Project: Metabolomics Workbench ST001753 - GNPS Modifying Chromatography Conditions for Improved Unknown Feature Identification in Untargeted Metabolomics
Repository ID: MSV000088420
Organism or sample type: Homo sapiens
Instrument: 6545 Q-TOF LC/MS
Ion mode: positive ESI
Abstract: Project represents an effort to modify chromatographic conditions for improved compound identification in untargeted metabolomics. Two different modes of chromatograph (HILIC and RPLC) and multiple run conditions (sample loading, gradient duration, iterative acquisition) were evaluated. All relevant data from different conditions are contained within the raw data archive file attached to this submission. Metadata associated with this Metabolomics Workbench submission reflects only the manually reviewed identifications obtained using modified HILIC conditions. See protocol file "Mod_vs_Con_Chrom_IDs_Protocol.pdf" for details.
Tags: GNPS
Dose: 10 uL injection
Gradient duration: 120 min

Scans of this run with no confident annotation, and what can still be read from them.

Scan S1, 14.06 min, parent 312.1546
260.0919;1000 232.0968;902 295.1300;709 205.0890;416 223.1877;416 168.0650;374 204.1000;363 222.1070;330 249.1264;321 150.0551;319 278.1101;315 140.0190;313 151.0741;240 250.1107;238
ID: Tentative composition C14H22N3O5+.
Fragment ions: m/z 295.1300 C14H19N2O5+ loss of NH3 | m/z 232.0968 C13H14NO3+ loss of CH8N2O2 | m/z 222.1070 C7H16N3O5+ loss of C7H6 | m/z 168.0650 C8H10NO3+ | m/z 151.0741 C7H9N3O+• | m/z 150.0551 C8H8NO2+

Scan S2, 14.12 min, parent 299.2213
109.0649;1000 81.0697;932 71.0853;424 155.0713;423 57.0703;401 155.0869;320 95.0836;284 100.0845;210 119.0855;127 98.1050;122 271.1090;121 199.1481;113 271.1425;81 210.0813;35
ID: Ion C17H31O4+, likely [M+H]+ of C17H30O4; structure open.
Ranked candidates for C17H30O4 [M+H]+: Mono-isononyl-cyclohexane-1,2-dicarboxylate, CCCCC(C)CCCOC(=O)C1CCCCC1C(=O)O 0.12 | CC(C)CCCC(C)COC(=O)C1CCCCC1C(=O)O 0.06 | CCC(CCCC(C)C)OC(=O)C1CCCCC1C(=O)O 0.03 | something else 0.79
Fragment ions: m/z 199.1481 C15H19+ | m/z 155.0713 C8H11O3+ | m/z 119.0855 C9H11+ | m/z 109.0649 C7H9O+ | m/z 81.0697 C6H9+ | m/z 71.0853 C5H11+ | m/z 57.0703 C4H9+

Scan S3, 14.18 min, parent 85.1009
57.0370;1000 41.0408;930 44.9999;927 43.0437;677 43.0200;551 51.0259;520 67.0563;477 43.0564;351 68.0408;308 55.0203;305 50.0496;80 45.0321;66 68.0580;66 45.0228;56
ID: Ion formula C6H13+; adduct and structure open. Some main peaks are unassigned, so the spectrum may be mixed.

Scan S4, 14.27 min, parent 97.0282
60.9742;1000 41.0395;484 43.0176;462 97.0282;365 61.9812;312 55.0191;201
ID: Ion C5H5O2+, likely [M+H]+ of C5H4O2; structure open.

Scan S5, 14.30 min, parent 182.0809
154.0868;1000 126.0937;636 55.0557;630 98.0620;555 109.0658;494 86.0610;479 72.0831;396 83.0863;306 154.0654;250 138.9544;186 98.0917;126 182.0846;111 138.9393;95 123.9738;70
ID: Ion C9H12NO3+, likely [M+H]+ of C9H11NO3; structure open.

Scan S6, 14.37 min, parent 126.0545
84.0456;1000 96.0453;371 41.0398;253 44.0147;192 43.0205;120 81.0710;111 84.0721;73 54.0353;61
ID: Ion formula C6H8NO2+; adduct and structure open. A better scan would help confirm this.

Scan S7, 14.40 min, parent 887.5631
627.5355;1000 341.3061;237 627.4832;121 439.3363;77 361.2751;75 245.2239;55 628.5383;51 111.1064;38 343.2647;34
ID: Ion C47H84O13P+, likely [M+H]+ of C47H83O13P; structure open. Class: Glycerophospholipids.
Fragment ions: m/z 627.5355 C41H71O4+ | m/z 627.4832 C36H67O8+ | m/z 361.2751 C23H37O3+ | m/z 341.3061 C21H41O3+

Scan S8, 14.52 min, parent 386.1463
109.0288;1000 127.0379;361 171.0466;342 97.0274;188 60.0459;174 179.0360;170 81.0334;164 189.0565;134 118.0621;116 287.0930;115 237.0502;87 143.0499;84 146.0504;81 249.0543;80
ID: Fragments with one fitting formula: 109.0288 C6H5O2+.

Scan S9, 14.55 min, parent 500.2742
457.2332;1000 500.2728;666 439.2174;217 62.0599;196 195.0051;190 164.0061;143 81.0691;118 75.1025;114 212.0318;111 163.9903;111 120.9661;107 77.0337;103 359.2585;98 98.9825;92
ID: Probably LPE 18:2, C23H44NO7P, as [M+Na]+.
Fragment ions: m/z 500.2728 precursor | m/z 457.2332 C21H39NaO7P+ loss of C2H5N | m/z 81.0691 C6H9+ | m/z 62.0599 C2H8NO+

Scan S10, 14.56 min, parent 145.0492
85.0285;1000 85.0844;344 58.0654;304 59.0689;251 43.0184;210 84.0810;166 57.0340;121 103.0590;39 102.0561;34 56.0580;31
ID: Precursor loses C2H4O2 to 85.0285. Fragments with one fitting formula: 85.0285 C4H5O2+, 57.0340 C3H5O+, 43.0184 C2H3O+.

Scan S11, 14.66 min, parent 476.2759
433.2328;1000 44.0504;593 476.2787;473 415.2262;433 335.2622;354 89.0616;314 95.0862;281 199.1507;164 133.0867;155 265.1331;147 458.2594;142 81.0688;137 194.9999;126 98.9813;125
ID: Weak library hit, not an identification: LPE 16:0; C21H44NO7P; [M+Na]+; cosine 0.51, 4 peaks. Fragments with one fitting formula: 133.0867 C6H13O3+, 95.0862 C7H11+, 44.0504 C2H6N+.

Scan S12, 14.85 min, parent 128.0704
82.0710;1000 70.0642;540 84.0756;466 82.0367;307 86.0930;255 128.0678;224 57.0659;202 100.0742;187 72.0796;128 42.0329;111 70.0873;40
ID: Tentative composition C6H10NO2+. Some main peaks are unassigned, so the spectrum may be mixed.

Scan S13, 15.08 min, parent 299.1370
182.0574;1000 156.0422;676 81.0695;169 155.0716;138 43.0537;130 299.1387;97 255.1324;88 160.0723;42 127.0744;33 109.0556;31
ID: Fragments with one fitting formula: 81.0695 C6H9+, 43.0537 C3H7+.

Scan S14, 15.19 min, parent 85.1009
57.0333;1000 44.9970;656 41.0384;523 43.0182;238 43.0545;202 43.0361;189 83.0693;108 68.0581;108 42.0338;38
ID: Tentative composition C6H13+. Some main peaks are unassigned, so the spectrum may be mixed.

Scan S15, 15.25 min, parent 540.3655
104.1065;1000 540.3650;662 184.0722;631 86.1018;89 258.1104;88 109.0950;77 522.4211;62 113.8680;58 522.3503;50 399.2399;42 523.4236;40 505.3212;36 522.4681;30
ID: Candidate ion formulas, none certain: C26H55NO8P+ (50% of fragment height). Fragments with one fitting formula: 104.1065 C5H14NO+.

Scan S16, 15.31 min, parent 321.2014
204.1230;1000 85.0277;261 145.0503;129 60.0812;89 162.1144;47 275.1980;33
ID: Tentative composition C14H29N2O6+.
Fragment ions: m/z 204.1230 C9H18NO4+ | m/z 145.0503 C6H9O4+ | m/z 85.0277 C4H5O2+ | m/z 60.0812 C3H10N+

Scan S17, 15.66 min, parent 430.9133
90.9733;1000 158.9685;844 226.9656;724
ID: Likely salt cluster ion: C6H6O12Na7+. A better scan would help confirm this.

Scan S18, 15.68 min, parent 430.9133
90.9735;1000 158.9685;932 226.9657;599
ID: Likely salt cluster ion: C6H6O12Na7+. A better scan would help confirm this.

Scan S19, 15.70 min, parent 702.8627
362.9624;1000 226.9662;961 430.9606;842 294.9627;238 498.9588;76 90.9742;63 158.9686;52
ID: Likely salt cluster ion: C10H10O20Na11+. A better scan would help confirm this.

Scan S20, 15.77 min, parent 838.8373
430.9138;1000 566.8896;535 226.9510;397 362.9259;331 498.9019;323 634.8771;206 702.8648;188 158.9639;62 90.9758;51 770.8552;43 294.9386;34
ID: Likely salt cluster ion: C12H8O20F6Na11+.

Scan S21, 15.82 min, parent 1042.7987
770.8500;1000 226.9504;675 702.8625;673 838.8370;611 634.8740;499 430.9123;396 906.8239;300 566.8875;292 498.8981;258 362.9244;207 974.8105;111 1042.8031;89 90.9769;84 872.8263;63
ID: Likely salt cluster ion: C15H13O28F3Na15+.

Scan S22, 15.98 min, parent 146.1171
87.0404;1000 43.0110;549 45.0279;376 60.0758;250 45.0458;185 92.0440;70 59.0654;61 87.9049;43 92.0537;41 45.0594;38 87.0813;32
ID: Ion formula C7H16NO2+; adduct and structure open. Some main peaks are unassigned, so the spectrum may be mixed.

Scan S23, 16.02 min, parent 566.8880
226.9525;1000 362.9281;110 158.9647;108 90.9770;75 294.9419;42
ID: Likely inorganic or metal-containing ion.

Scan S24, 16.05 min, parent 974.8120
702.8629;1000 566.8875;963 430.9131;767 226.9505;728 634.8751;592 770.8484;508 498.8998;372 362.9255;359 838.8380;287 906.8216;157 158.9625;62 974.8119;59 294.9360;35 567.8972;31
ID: Likely salt cluster ion: C14H14O28Na15+.

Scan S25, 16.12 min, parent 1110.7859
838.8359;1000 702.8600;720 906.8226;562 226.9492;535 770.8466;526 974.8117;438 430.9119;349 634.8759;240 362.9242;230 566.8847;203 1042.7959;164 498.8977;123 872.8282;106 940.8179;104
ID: Likely salt cluster ion: C16H12O28F6Na15+.

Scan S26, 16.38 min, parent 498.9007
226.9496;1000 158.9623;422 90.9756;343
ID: Likely salt cluster ion: C7H3O10F6Na6+.

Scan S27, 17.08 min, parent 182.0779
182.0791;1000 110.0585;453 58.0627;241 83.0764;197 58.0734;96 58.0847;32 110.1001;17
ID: Tentative composition C7H13NNaO3+.

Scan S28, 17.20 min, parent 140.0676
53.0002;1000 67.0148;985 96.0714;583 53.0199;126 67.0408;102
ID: Ion C5H11NNaO2+, likely [M+Na]+ of C5H11NO2; structure open.
Ranked candidates for C5H11NO2 [M+Na]+: Amyl nitrite, CC(C)CCON=O 0.33 | something else 0.67
Fragment ions: m/z 67.0148 C2H4NaO+ loss of C3H7NO | m/z 53.0002 CH2NaO+ loss of C4H9NO

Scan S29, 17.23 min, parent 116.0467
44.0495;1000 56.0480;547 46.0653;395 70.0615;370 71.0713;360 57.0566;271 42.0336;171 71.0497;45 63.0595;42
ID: Tentative composition C6H7NNa+. Possibly formed in the source.
